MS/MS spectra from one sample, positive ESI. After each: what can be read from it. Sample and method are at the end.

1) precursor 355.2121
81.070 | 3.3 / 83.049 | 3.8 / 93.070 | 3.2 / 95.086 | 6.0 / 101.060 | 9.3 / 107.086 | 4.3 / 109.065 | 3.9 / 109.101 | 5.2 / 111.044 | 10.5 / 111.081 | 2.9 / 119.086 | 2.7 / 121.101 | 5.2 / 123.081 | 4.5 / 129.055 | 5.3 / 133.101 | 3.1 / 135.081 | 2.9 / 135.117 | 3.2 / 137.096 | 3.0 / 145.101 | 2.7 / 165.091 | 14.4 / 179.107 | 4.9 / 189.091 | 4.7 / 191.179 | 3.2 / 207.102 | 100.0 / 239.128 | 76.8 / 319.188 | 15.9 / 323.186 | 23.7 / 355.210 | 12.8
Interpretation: Ion formula probably C19H31O6+. Retention 606 s.
Peak formulas, by exact mass: 95.086 C7H11+ | 101.060 C5H9O2+ | 107.086 C8H11+ | 109.101 C8H13+ | 111.044 C6H7O2+ | 129.055 C6H9O3+ | 165.091 C10H13O2+ | 179.107 C11H15O2+ | 189.091 C12H13O2+ | 207.102 C12H15O3+ | 239.128 C13H19O4+ | 323.186 C18H27O5+ (loss of CH4O) | 355.210 C19H31O6+ precursor
Structure candidates for C19H30O6 [M+H]+, most likely first: CCC1OC2CCC(CC(=O)OC)OC2C2OC3(CCCCC3)OC12 0.11 | none of these 0.89

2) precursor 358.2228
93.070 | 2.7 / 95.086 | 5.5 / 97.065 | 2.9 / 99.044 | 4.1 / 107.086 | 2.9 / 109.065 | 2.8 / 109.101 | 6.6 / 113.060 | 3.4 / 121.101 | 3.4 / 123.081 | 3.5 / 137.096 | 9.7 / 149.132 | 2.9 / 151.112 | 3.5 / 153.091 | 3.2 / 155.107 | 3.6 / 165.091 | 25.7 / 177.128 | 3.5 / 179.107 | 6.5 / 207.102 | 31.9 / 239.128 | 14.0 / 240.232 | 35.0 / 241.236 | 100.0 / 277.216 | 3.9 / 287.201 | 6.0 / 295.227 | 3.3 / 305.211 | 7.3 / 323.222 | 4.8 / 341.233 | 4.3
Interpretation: Ion formula probably C18H32NO6+. This scan alone may not settle the call. Some main peaks are unassigned, so the spectrum may be mixed. Retention 557 s.

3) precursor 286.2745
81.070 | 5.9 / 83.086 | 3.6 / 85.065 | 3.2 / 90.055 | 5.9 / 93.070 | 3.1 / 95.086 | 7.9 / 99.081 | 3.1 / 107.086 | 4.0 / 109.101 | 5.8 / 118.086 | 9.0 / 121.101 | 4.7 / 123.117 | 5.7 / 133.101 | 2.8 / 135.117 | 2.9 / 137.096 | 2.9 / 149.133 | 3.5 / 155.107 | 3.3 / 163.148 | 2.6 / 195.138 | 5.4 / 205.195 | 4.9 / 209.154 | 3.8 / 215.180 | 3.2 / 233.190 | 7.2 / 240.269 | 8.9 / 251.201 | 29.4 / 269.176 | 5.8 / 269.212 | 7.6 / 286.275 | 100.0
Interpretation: Ion formula probably C17H36NO2+. Retention 596 s.
Peak formulas, by exact mass: 81.070 C6H9+ | 83.086 C6H11+ | 85.065 C5H9O+ | 90.055 C3H8NO2+ | 93.070 C7H9+ | 95.086 C7H11+ | 99.081 C6H11O+ | 107.086 C8H11+ | 109.101 C8H13+ | 118.086 C5H12NO2+ | 123.117 C9H15+ | 135.117 C10H15+ | 137.096 C9H13O+ | 149.133 C11H17+ | 155.107 C9H15O2+ | 205.195 C15H25+ (loss of C2H11NO2) | 240.269 C16H34N+ (loss of CH2O2) | 286.275 C17H36NO2+ precursor

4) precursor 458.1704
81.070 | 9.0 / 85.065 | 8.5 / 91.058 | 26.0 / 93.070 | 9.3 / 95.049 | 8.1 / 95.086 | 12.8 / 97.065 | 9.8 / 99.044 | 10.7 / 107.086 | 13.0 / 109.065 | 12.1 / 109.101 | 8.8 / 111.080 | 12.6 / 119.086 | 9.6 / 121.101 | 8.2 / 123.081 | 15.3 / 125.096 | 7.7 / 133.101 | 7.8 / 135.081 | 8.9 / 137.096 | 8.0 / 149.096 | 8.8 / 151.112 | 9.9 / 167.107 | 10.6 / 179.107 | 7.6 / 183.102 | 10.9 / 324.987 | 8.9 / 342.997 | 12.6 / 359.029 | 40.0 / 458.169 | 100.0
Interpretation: Reads as siloxane background ion. This scan alone may not settle the call. Retention 586 s.

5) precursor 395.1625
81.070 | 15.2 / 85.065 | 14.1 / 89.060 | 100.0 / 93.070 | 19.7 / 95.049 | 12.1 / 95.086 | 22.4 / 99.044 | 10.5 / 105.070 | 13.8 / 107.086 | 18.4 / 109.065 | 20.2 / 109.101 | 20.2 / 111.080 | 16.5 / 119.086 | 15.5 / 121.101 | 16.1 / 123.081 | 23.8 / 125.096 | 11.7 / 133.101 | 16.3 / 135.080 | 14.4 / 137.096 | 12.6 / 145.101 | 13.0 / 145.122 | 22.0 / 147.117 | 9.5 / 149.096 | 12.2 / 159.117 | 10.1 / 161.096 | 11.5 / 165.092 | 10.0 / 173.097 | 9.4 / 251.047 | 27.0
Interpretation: By mass alone: 165.092 C10H13O2+, 159.117 C12H15+, 149.096 C10H13O+, 147.117 C11H15+, 145.122 C8H17O2+, 145.101 C11H13+, 137.096 C9H13O+, 125.096 C8H13O+, 119.086 C9H11+, 111.080 C7H11O+, 109.101 C8H13+, 109.065 C7H9O+, 107.086 C8H11+, 105.070 C8H9+, 99.044 C5H7O2+, 95.086 C7H11+, 95.049 C6H7O+, 93.070 C7H9+, 89.060 C4H9O2+, 85.065 C5H9O+, 81.070 C6H9+. Often a marker: 89.060 (polyethylene glycol unit); isomers are possible. Formula candidates: C20H28O6P+ 0.30. Retention 617 s.

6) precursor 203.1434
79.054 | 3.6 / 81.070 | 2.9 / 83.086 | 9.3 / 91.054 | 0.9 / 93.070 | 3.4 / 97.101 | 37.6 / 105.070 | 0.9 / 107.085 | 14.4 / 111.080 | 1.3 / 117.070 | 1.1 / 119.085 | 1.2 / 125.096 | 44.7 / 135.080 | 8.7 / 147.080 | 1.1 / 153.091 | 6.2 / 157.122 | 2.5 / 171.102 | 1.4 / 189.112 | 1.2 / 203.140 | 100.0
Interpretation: Mass differences fit C6H6 to 125.096. Formula candidates: C14H19O+ 0.88. Assuming C14H19O+: fragments: 125.096 C8H13O+, 107.085 C8H11+, 97.101 C7H13+, 93.070 C7H9+, 83.086 C6H11+, 81.070 C6H9+, 79.054 C6H7+. Retention 555 s.

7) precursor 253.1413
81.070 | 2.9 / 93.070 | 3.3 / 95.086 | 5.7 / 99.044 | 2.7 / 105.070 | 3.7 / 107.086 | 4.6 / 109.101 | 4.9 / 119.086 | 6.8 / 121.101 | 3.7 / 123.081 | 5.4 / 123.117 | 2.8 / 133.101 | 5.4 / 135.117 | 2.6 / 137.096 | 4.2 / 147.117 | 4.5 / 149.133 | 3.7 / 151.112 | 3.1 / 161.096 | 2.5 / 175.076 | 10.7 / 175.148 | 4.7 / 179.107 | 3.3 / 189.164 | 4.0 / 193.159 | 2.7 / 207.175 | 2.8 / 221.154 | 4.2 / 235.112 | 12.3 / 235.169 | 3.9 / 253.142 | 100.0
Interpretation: C12H22NaO4+; most likely C12H22O4 as [M+Na]+. No structure assigned. This scan alone may not settle the call. Retention 590 s.
Peak formulas, by exact mass: 81.070 C6H9+ | 93.070 C7H9+ | 95.086 C7H11+ | 99.044 C5H7O2+ | 105.070 C8H9+ | 107.086 C8H11+ | 109.101 C8H13+ | 119.086 C9H11+ | 123.117 C9H15+ | 135.117 C10H15+ | 137.096 C9H13O+ | 147.117 C11H15+ | 149.133 C11H17+ | 151.112 C10H15O+ | 161.096 C11H13O+ (loss of CH9NaO3) | 179.107 C11H15O2+ (loss of CH7NaO2) | 253.142 C12H22NaO4+ precursor

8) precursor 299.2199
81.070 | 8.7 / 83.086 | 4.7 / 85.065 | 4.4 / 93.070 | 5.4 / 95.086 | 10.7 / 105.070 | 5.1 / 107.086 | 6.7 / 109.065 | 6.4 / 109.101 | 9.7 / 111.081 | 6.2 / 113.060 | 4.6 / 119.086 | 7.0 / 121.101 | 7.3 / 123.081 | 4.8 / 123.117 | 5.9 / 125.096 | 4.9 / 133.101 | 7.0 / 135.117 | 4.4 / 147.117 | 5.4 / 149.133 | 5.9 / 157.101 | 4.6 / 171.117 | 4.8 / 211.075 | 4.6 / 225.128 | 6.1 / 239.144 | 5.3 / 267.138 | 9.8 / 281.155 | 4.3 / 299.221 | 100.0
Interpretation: C15H32NaO4+; most likely C15H32O4 as [M+Na]+. No structure assigned. Another ion of the same compound would help confirm this. Retention 600 s.
Peak formulas, by exact mass: 81.070 C6H9+ | 83.086 C6H11+ | 85.065 C5H9O+ | 93.070 C7H9+ | 95.086 C7H11+ | 105.070 C8H9+ | 107.086 C8H11+ | 109.065 C7H9O+ | 109.101 C8H13+ | 111.081 C7H11O+ | 113.060 C6H9O2+ | 119.086 C9H11+ | 123.117 C9H15+ | 125.096 C8H13O+ | 135.117 C10H15+ | 147.117 C11H15+ | 149.133 C11H17+ | 299.221 C15H32NaO4+ precursor

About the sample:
Source given for the study: environmental samples
MS platform: Q Exactive
Preparation in this study: DOM solid-phase extracted on PPL cartridges, eluted with methanol; LC-MS on Q Exactive.
Material: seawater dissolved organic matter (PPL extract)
Setting: water depth 2 m
Extract: PPL solid-phase extraction, methanol
Data set: DOM - Patagonia Fjord
